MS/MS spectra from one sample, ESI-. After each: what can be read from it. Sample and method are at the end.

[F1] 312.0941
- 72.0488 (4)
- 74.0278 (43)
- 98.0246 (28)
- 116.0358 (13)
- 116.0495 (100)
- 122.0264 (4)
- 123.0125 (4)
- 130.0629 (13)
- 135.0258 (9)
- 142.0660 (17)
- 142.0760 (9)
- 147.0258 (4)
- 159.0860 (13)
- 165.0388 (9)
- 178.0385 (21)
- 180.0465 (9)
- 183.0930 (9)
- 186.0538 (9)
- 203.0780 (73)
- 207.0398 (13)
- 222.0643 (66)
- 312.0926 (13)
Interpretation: Ion C11H14N5O6-, likely [M-H]- of C11H15N5O6; structure open. A better scan would help confirm this. It comes off at 3.5 min.
Candidates for C11H15N5O6 [M-H]-, with the chance of each: COc1nc2c(=O)[nH]c(N)nc2n1C1OC(CO)C(O)C1O (10%) | Cn1c(=O)n(C2OC(CO)C(O)C2O)c2nc(N)[nH]c(=O)c21 (7%) | something else (83%)
Peaks: 312.0926 C11H14N5O6- precursor | 207.0398 C9H7N2O4- | 203.0780 C6H11N4O4- | 178.0385 C8H6N2O3-• | 116.0495 C8H6N- | 116.0358 C4H6NO3- | 98.0246 C4H4NO2-

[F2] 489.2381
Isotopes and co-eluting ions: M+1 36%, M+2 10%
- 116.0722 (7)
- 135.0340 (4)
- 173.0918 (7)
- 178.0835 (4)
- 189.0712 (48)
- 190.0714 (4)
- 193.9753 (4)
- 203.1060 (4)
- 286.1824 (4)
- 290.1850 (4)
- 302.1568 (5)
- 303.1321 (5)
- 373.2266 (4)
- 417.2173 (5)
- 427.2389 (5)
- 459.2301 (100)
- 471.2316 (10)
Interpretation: Fragments with one fitting formula: 116.0722 C5H10NO2-. Candidate ion formulas, none certain: C21H37N4O7S- (score 0.11, explains 91%). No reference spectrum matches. It comes off at 3.5 min.

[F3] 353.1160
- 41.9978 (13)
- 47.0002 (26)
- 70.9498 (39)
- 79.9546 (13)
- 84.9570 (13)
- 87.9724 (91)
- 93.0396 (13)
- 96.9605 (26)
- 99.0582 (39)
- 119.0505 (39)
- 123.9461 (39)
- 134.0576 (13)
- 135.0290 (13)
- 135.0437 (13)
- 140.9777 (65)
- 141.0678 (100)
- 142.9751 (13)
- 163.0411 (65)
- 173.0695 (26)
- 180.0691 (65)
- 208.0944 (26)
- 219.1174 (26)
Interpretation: Tentative composition C16H21N2O5S-. It comes off at 3.6 min.

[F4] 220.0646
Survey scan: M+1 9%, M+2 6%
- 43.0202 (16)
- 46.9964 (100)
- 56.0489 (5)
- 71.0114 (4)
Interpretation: [M-H]- of C8H15NO4S; best candidate, uncertain: N-lactoyl-Methionine, CSCCC(NC(=O)C(C)O)C(=O)O. Class: Carboxylic acids and derivatives. It comes off at 3.6 min.
Candidates for C8H15NO4S [M-H]-, with the chance of each: N-lactoyl-Methionine, CSCCC(NC(=O)C(C)O)C(=O)O (64%) | something else (36%)
Peaks: 46.9964 CH3S-

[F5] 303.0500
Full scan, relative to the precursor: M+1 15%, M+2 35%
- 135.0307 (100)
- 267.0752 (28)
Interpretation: Tentatively Inosine, O=c1nc[nH]c2c1ncn2C1OC(CO)C(O)C1O or a related isomer (C10H12N4O5, [M+Cl]-). It comes off at 3.6 min.
Candidates for C10H12N4O5 [M+Cl]-, with the chance of each: Inosine, O=c1nc[nH]c2c1ncn2C1OC(CO)C(O)C1O (33%) | Allopurinol riboside, OCC1OC(n2ncc3c(O)ncnc32)C(O)C1O (5%) | something else (62%)

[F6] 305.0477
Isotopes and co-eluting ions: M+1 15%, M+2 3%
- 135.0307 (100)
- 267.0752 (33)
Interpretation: Ion C10H12ClN4O5-, likely [M+Cl]- of C10H12N4O5; structure open. What was isolated is the M+2 isotope of that ion. It comes off at 3.6 min.

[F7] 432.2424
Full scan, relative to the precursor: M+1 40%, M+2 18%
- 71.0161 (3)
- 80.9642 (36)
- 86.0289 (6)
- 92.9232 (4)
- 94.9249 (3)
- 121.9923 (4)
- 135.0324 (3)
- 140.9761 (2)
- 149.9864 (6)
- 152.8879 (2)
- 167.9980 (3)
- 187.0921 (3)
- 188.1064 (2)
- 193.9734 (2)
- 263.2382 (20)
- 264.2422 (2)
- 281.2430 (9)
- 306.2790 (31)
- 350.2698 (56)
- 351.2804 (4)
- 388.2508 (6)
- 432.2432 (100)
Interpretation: Tentative composition C21H38NO6S-. It comes off at 3.6 min.
Peaks: 432.2432 C21H38NO6S- precursor | 388.2508 C20H38NO4S- | 350.2698 C21H36NO3- | 306.2790 C20H36NO- | 263.2382 C18H31O- | 167.9980 C3H6NO5S- | 149.9864 C3H4NO4S- | 121.9923 C2H4NO3S- | 80.9642 HO3S-

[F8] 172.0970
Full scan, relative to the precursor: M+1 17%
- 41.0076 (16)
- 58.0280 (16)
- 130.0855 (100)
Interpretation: Ion C8H14NO3-, likely [M-H]- of C8H15NO3; structure open. Some main peaks are unassigned, so the spectrum may be mixed. It comes off at 3.6 min.

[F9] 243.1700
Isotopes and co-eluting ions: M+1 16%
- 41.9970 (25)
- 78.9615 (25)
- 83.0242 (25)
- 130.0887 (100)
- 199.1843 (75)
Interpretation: Tentative composition C12H23N2O3-. A better scan would help confirm this. It comes off at 3.6 min.

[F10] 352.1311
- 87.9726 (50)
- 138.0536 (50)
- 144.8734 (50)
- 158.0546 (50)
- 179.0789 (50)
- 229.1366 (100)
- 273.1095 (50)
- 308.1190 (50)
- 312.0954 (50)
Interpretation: Ion C14H23N3NaO4S-, likely [M+Na-2H]- of C14H25N3O4S; structure open. This ion alone may not settle the call. It comes off at 3.6 min.
Peaks: 308.1190 C13H21N2NaO3S-• | 179.0789 C7H12N2NaO2- | 158.0546 C3H9N3NaO3- | 138.0536 C5H9NNaO2-

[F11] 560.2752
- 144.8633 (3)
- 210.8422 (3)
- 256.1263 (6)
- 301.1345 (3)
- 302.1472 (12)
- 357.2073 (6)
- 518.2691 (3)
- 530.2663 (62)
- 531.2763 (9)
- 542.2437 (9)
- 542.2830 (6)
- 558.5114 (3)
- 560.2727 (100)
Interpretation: Tentatively the lipid LPS 18:0 (C24H48NO9P, [M+Cl]-). This ion alone may not settle the call. It comes off at 3.6 min.
Peaks: 560.2727 C24H48ClNO9P- precursor | 530.2663 C23H46ClNO8P-

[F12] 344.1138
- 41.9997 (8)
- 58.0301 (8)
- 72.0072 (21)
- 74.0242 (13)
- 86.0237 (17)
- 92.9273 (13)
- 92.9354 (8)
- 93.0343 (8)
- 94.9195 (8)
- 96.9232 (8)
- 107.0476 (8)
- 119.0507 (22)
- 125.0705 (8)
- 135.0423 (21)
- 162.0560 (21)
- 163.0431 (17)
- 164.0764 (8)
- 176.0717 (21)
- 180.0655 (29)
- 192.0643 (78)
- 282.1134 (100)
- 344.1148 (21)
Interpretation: Ion C18H18NO6-, likely [M-H]- of C18H19NO6; structure open. A better scan would help confirm this. It comes off at 3.6 min.
Peaks: 344.1148 C18H18NO6- precursor | 282.1134 C17H16NO3- | 180.0655 C9H10NO3- | 176.0717 C10H10NO2- | 162.0560 C9H8NO2- | 119.0507 C8H7O- | 93.0343 C6H5O- | 86.0237 C3H4NO2- | 74.0242 C2H4NO2- | 58.0301 C2H4NO-

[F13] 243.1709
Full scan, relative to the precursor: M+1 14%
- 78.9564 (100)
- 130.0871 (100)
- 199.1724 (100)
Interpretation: Tentative composition C12H23N2O3-. Some main peaks are unassigned, so the spectrum may be mixed. It comes off at 3.6 min.

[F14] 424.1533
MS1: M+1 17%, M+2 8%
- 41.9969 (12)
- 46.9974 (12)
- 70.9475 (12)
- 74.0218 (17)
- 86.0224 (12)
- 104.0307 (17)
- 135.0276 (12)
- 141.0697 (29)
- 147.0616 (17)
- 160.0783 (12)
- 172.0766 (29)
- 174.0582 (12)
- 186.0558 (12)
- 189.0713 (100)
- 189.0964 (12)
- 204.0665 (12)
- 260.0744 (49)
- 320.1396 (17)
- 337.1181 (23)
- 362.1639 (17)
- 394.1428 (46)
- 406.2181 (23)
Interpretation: Ion C19H26N3O6S-, likely [M-H]- of C19H27N3O6S; structure open. Class: Polypeptides. A better scan would help confirm this. It comes off at 3.7 min.
Candidates for C19H27N3O6S [M-H]-, with the chance of each: CSCCC(NC(C)=O)C(=O)NC(Cc1ccccc1)C(=O)NC(CO)C(=O)O (in silico) (20%) | something else (80%)
Peaks: 394.1428 C18H24N3O5S- | 337.1181 C19H17N2O4- | 320.1396 C19H18N3O2- | 260.0744 C14H14NO2S- | 204.0665 C11H10NO3- | 189.0964 C9H17O2S- | 189.0713 C15H9- | 174.0582 C7H12NO2S- | 172.0766 C11H10NO- | 141.0697 C11H9- | 135.0276 C8H7S-

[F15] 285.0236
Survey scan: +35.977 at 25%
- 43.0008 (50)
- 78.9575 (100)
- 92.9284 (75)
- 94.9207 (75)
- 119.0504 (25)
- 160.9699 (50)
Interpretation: Likely inorganic or metal-containing ion. It comes off at 3.7 min.

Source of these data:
Sample origin: Homo sapiens
MS platform: ABI Sciex 6600 TripleTOF
Sample: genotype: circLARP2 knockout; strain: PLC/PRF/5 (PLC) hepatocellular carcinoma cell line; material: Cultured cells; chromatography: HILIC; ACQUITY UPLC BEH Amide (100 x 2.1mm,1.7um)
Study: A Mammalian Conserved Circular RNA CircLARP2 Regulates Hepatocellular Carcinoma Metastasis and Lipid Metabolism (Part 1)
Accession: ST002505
